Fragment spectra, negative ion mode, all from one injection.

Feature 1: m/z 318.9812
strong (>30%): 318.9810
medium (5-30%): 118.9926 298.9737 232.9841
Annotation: Reads as inorganic or metal-containing ion.

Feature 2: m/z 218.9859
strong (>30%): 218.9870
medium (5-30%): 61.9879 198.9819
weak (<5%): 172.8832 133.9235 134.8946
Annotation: Reads as inorganic or metal-containing ion.

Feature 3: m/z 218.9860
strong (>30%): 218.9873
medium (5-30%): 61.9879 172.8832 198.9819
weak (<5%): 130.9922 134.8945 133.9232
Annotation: Reads as inorganic or metal-containing ion.

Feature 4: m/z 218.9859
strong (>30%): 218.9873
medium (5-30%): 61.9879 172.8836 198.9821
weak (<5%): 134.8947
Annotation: Reads as inorganic or metal-containing ion.

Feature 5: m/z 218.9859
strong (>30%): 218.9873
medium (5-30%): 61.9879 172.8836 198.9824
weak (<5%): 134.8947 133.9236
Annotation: Reads as inorganic or metal-containing ion.

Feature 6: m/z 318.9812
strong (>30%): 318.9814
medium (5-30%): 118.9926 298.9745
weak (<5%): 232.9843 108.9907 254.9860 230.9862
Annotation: Reads as inorganic or metal-containing ion.

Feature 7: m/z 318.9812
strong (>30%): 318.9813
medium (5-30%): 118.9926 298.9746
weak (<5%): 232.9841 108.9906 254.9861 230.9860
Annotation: Reads as inorganic or metal-containing ion.

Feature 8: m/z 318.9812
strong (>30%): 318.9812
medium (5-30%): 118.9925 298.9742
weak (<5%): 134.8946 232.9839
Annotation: Reads as inorganic or metal-containing ion.
